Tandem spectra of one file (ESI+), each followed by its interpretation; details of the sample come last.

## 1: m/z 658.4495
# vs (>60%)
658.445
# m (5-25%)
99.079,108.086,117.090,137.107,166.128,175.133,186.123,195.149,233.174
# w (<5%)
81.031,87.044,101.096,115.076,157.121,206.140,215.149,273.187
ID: Small ions: 137.107 C8H13N2+, 101.096 C6H13O+, 87.044 C4H7O2+. Observed at 9.0 min.

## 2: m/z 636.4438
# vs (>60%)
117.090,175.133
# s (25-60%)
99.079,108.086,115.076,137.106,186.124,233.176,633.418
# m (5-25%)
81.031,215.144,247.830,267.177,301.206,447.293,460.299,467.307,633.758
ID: Small ions: 115.076 C6H11O2+. Observed at 9.1 min.

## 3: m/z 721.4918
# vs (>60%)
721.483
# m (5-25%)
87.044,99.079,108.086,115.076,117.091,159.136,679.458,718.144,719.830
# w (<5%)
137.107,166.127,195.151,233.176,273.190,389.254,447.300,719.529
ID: Small ions: 117.091 C6H13O2+, 115.076 C6H11O2+, 87.044 C4H7O2+. Observed at 9.0 min.

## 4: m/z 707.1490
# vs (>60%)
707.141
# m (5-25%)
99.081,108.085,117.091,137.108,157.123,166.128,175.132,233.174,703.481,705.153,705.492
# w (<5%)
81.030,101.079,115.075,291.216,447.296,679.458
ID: Small ions: 157.123 C9H17O2+, 137.108 C8H13N2+, 117.091 C6H13O2+, 115.075 C6H11O2+, 99.081 C6H11O+. Observed at 9.1 min.

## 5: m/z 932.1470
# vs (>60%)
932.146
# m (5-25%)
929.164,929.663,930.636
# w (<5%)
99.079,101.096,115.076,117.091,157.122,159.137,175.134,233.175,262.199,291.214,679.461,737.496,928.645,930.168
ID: Small ions: 157.122 C9H17O2+, 117.091 C6H13O2+, 115.076 C6H11O2+. Observed at 9.1 min.

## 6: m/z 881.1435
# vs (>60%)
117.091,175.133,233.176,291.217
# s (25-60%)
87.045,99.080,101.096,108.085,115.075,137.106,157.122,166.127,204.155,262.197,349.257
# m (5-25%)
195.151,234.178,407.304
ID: Small ions: 157.122 C9H17O2+, 101.096 C6H13O+. Observed at 9.0 min.

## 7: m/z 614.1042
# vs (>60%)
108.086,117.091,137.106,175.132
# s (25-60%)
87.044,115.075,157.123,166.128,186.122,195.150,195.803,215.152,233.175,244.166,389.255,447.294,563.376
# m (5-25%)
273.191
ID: Small ions: 157.123 C9H17O2+, 87.044 C4H7O2+. Observed at 9.1 min.

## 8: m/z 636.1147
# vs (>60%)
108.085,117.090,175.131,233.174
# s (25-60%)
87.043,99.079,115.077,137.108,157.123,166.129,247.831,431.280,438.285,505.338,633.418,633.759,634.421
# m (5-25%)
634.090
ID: Small ions: 157.123 C9H17O2+, 137.108 C8H13N2+. Observed at 9.0 min.

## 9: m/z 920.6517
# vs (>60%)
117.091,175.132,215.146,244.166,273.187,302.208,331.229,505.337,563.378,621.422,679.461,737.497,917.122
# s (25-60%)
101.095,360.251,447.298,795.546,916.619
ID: No confident match or formula. Observed at 9.2 min.

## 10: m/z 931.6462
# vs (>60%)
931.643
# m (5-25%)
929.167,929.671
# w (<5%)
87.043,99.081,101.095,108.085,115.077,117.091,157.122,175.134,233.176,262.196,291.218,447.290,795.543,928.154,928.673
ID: Small ions: 117.091 C6H13O2+, 99.081 C6H11O+, 87.043 C4H7O2+. Observed at 9.1 min.

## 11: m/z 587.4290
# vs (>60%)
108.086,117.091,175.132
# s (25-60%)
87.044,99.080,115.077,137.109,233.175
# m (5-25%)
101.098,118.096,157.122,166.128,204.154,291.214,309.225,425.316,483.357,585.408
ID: Small ions: 99.080 C6H11O+, 87.044 C4H7O2+. Observed at 9.0 min.

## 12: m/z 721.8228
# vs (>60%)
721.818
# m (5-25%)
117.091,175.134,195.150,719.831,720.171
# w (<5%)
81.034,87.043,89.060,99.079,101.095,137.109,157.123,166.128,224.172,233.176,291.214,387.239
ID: Small ions: 157.123 C9H17O2+, 117.091 C6H13O2+, 89.060 C4H9O2+, 81.034 C5H5O+. Observed at 9.1 min.

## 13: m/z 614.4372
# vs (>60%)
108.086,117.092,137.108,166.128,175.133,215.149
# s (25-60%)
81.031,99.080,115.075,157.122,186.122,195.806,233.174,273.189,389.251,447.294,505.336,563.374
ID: Small ions: 157.122 C9H17O2+, 137.108 C8H13N2+, 115.075 C6H11O2+. Observed at 9.1 min.

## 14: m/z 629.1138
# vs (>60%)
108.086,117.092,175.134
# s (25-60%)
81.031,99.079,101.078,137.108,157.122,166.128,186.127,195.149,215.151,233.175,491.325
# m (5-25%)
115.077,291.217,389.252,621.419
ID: Small ions: 137.108 C8H13N2+, 117.092 C6H13O2+. Observed at 9.1 min.

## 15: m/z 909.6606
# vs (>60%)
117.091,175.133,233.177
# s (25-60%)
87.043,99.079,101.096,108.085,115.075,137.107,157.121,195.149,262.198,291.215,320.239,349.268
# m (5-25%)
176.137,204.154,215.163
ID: Small ions: 137.107 C8H13N2+, 101.096 C6H13O+, 87.043 C4H7O2+. Observed at 9.2 min.
